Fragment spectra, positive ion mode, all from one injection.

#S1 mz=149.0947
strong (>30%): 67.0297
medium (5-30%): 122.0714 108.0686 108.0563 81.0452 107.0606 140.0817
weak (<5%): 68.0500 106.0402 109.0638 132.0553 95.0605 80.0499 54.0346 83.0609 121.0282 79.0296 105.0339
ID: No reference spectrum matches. Formula: undetermined. Fragments with one fitting formula: 107.0606 C6H7N2+, 81.0452 C4H5N2+. It comes off at 11.1 min.

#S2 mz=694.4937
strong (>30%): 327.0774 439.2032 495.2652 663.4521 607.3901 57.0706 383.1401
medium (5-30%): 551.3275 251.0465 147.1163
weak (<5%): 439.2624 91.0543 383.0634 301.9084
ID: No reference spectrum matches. Formula: undetermined. Precursor loses CH5N to 663.4521. Fragments with one fitting formula: 57.0706 C4H9+. It comes off at 11.0 min.

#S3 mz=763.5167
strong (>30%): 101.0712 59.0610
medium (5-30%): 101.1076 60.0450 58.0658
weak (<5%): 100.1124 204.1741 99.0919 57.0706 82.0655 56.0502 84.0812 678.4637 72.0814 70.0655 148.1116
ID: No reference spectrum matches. Formula: undetermined. Fragments with one fitting formula: 101.1076 C5H13N2+, 101.0712 C4H9N2O+, 60.0450 C2H6NO+, 59.0610 C2H7N2+, 58.0658 C3H8N+. It comes off at 11.0 min.

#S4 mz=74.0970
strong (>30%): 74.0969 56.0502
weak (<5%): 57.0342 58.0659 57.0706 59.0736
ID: Tentative composition C4H12N+. It comes off at 11.1 min.

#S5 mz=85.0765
strong (>30%): 85.0764 [C4H9N2+ precursor]
medium (5-30%): 68.0500 [C4H6N+ loss of NH3] 58.0658 [C3H8N+ loss of HCN]
weak (<5%): 57.0454 [C2H5N2+ loss of C2H4] 56.0502 [C3H6N+ loss of CH3N]
ID: Likely formula C4H8N2 ([M+H]+, ion C4H9N2+). It comes off at 11.2 min.
Structure candidates for C4H8N2 [M+H]+, most likely first: 4-aminobutanenitrile, N#CCCCN, p=0.06; 2-methylpropane-1,3-diimine, CC(C=N)C=N, p=0.04; other, p=0.90

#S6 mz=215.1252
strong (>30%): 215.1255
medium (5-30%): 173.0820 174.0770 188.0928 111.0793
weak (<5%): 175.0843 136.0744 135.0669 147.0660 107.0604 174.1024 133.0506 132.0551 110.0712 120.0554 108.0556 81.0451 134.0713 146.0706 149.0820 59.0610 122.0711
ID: Tentative composition C10H16N4Na+. Another ion of the same compound would help confirm this. It comes off at 11.0 min.

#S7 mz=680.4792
strong (>30%): 439.2024 [C26H32O4P+] 327.0772 [C18H16O4P+] 495.2652 [C30H40O4P+] 607.3901 [C38H56O4P+ loss of C4H11N] 383.1398 [C22H24O4P+] 663.4526 [C42H64O4P+ loss of NH3] 57.0706 [C4H9+] 551.3281 [C34H48O4P+]
medium (5-30%): 251.0462 [C12H12O4P+] 147.1165 [C11H15+] 91.0545 [C7H7+]
weak (<5%): 233.0359 105.0699 153.0699 307.1093
ID: [M+NH4]+ of C42H63O4P, probably Tris(2,4-di-tert-butylphenyl)phosphate, CC(C)(C)c1ccc(OP(=O)(Oc2ccc(C(C)(C)C)cc2C(C)(C)C)Oc2ccc(C(C)(C)C)cc2C(C)(C)C)c(C(C)(C)C)c1. It comes off at 11.2 min.
Structure candidates for C42H63O4P [M+NH4]+, most likely first: Tris(2,4-di-tert-butylphenyl)phosphate, CC(C)(C)c1ccc(OP(=O)(Oc2ccc(C(C)(C)C)cc2C(C)(C)C)Oc2ccc(C(C)(C)C)cc2C(C)(C)C)c(C(C)(C)C)c1, p=0.71; other, p=0.29

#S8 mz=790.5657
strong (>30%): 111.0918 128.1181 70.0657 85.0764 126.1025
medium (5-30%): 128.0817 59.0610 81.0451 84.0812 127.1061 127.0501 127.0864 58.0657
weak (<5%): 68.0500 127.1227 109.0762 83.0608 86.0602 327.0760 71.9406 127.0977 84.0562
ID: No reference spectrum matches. Formula: undetermined. Fragments with one fitting formula: 128.1181 C6H14N3+, 128.0817 C5H10N3O+, 127.0501 C5H7N2O2+, 126.1025 C6H12N3+, 111.0918 C6H11N2+, 85.0764 C4H9N2+, 84.0812 C5H10N+, 81.0451 C4H5N2+, 70.0657 C4H8N+, 59.0610 C2H7N2+, 58.0657 C3H8N+. It comes off at 11.1 min.

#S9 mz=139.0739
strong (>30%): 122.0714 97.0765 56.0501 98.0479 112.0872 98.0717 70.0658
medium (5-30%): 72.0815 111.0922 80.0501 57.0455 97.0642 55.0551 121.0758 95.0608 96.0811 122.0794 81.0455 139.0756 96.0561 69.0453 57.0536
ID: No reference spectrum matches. Formula: undetermined. Precursor loses C2H2O to 97.0642. Fragments with one fitting formula: 97.0765 C5H9N2+, 95.0608 C5H7N2+, 81.0455 C4H5N2+, 80.0501 C5H6N+, 72.0815 C4H10N+, 70.0658 C4H8N+, 69.0453 C3H5N2+, 55.0551 C4H7+. It comes off at 11.1 min.

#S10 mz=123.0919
strong (>30%): 82.0530 123.0917 [C7H11N2+ precursor]
medium (5-30%): 81.0452 [C4H5N2+ loss of C3H6]
weak (<5%): 95.0495 54.0346 80.0500 96.0562 96.0811 95.0608 96.0640
ID: Likely formula C7H10N2 ([M+H]+, ion C7H11N2+). It comes off at 11.2 min.
Structure candidates for C7H10N2 [M+H]+, most likely first: N-prop-2-enyl-1H-pyrrol-2-amine, C=CCNc1ccc[nH]1, p=0.26; N-prop-2-enyl-1H-pyrrol-3-amine, C=CCNc1cc[nH]c1, p=0.11; N-prop-2-enylpyrrol-1-amine, C=CCNn1cccc1, p=0.04; other, p=0.59

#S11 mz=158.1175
strong (>30%): 112.1122 [C7H14N+ loss of CH2O2] 86.0968 [C5H12N+ loss of C3H4O2] 56.0501 [C3H6N+] 87.0557
medium (5-30%): 100.0759 [C5H10NO+ loss of C3H6O] 102.0553 [C4H8NO2+ loss of C4H8] 158.1173 [C8H16NO2+ precursor] 69.0704 [C5H9+ loss of C3H7NO2] 141.1021 59.0610 70.0656 [C4H8N+ loss of C4H8O2] 102.0911 [C5H12NO+ loss of C3H4O] 130.1227 [C7H16NO+ loss of CO]
weak (<5%): 99.0557 112.0759 [C6H10NO+ loss of C2H6O] 58.0659 [C3H8N+] 85.0763 131.0603 57.0706 112.0868 99.0920 72.0814
ID: Likely formula C8H15NO2 ([M+H]+, ion C8H16NO2+). It comes off at 11.1 min.
Structure candidates for C8H15NO2 [M+H]+, most likely first: 2-(ethenylamino)-4-methylpentanoic acid, C=CNC(CC(C)C)C(=O)O, p=0.13; 2-methyl-4-(2-methylpropyl)-1,3-oxazolidin-5-one, CC(C)CC1NC(C)OC1=O, p=0.04; other, p=0.83

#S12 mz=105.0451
strong (>30%): 64.0188 [C4H2N+ loss of C2H3N] 105.0450 [C6H5N2+ precursor] 55.0186
medium (5-30%): 54.0346
weak (<5%): 78.0344 82.0292 95.0493 51.0239 58.0661
ID: Tentative composition C6H5N2+. This scan alone may not settle the call. It comes off at 11.2 min.

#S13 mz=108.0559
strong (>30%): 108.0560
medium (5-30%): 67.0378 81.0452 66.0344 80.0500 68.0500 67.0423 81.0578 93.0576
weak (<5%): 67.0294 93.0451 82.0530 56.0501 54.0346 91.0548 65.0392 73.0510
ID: Likely formula C5H5N3 ([M+H]+, ion C5H6N3+). It comes off at 11.0 min.

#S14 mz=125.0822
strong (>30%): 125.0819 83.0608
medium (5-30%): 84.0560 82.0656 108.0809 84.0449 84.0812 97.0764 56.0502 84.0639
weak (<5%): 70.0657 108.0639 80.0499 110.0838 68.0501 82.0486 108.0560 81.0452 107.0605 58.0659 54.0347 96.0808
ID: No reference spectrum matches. Formula candidates: C5H9N4+, score 0.59. The first would be C5H8N4 as [M+H]+. Assuming C5H9N4+: peaks explained: 84.0560 C3H6N3+, 83.0608 C4H7N2+, 70.0657 C4H8N+, 56.0502 C3H6N+. It comes off at 11.0 min.

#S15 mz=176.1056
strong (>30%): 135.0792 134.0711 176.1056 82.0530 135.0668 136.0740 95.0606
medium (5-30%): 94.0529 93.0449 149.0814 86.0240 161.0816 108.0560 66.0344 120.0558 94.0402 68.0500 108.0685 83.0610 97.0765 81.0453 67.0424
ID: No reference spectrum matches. Formula: undetermined. Fragments with one fitting formula: 134.0711 C7H8N3+, 97.0765 C5H9N2+, 68.0500 C4H6N+, 66.0344 C4H4N+. It comes off at 11.1 min.

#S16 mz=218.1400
strong (>30%): 218.1399 [C11H16N5+ precursor] 175.0975 [C9H11N4+ loss of C2H5N] 177.1130 159.0756 109.0762 [C6H9N2+] 178.1211 [C9H14N4+•]
medium (5-30%): 60.0563 136.0867 [C7H10N3+ loss of C4H6N2] 134.0710 [C7H8N3+ loss of C4H8N2] 85.0512 110.0717 [C5H8N3+] 163.0979 [C8H11N4+ loss of C3H5N] 176.1016 158.0711 [C9H8N3+ loss of C2H8N2] 201.1133 [C11H13N4+ loss of NH3] 68.0502 [C4H6N+] 97.0763 [C5H9N2+] 135.0914 [C8H11N2+ loss of C3H5N3] 160.0871 [C9H10N3+ loss of C2H6N2] 149.0819 [C7H9N4+ loss of C4H7N] 56.0502 [C3H6N+] 148.0866 [C8H10N3+ loss of C3H6N2]
ID: Ion formula C11H16N5+; adduct and structure open. This scan alone may not settle the call. It comes off at 11.2 min.

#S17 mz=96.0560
strong (>30%): 81.0452 54.0346 [C3H4N+ loss of CH2N2] 96.0560 [C4H6N3+ precursor] 55.0298 [C2H3N2+ loss of C2H3N]
medium (5-30%): 68.0500 69.0453 [C3H5N2+ loss of HCN] 55.0423 81.0578 55.0380 80.0500 79.0547 69.0534 56.0503 [C3H6N+ loss of CN2]
weak (<5%): 69.0578
ID: Tentative composition C4H6N3+. It comes off at 11.0 min.
Structure candidates for C4H5N3 [M+H]+, most likely first: 2-aminopyrimidine, Nc1ncccn1, p=0.14; other, p=0.86

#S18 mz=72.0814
strong (>30%): 72.0813 [C4H10N+ precursor]
medium (5-30%): 55.0549 [C4H7+ loss of NH3] 57.0580 55.0186
weak (<5%): 56.0502 [C3H6N+ loss of CH4] 54.0345 53.0394 70.0657
ID: Likely formula C4H9N ([M+H]+, ion C4H10N+). It comes off at 11.1 min.
Structure candidates, most likely first: Pyrrolidine, C1CCNC1 as [M+H]+, p=0.42; 1-amino-2-methylpropan-2-ol, CC(C)(O)CN as [M+H-H2O]+, p=0.05; other, p=0.53

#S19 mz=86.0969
strong (>30%): 86.0968 [C5H12N+ precursor] 58.0658 [C3H8N+ loss of C2H4]
medium (5-30%): 69.0704 [C5H9+ loss of NH3] 69.0579 71.0735 69.0534 71.0609 55.0185 68.0500 59.0693 69.0340 70.0658 [C4H8N+ loss of CH4]
weak (<5%): 56.0502 [C3H6N+ loss of C2H6] 55.0549 [C4H7+ loss of CH5N] 57.0580 58.0295 54.0345 53.0029
ID: Likely formula C5H11N ([M+H]+, ion C5H12N+). Class: Organonitrogen compounds. It comes off at 11.1 min.

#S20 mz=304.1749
strong (>30%): 113.0598 [C6H9O2+]
medium (5-30%): 91.0545 [C7H7+] 69.0341 [C4H5O+]
weak (<5%): 58.0659 212.2375 244.1728 296.0048 82.0177
ID: [M+NH4]+ of C14H22O6, probably C=C(C)C(=O)OCCOCCOCCOC(=O)C(=C)C. It comes off at 11.2 min.
Structure candidates for C14H22O6 [M+NH4]+, most likely first: C=C(C)C(=O)OCCOCCOCCOC(=O)C(=C)C, p=0.75; other, p=0.25

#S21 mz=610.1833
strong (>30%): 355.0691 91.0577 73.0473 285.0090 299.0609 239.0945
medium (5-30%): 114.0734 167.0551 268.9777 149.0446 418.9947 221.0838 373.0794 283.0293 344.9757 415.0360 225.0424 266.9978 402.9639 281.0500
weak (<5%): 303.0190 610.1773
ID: Reads as siloxane background ion. It comes off at 11.0 min.

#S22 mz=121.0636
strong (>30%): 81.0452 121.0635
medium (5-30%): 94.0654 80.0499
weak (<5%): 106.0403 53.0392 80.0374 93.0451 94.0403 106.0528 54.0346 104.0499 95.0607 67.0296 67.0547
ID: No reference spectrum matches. Formula: undetermined. Fragments with one fitting formula: 81.0452 C4H5N2+, 80.0499 C5H6N+. It comes off at 11.2 min.

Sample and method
Instrument: Q Exactive Plus
Preparation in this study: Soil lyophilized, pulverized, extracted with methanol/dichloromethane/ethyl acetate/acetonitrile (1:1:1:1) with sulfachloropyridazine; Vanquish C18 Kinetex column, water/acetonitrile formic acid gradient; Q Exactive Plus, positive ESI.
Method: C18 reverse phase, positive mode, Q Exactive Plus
Material: backyard soil
State: GA
Setting: city: Thomaston
Extract: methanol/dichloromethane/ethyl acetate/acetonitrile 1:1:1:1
Data set: Universtiy of Oklahoma USA soils 2019
Accession: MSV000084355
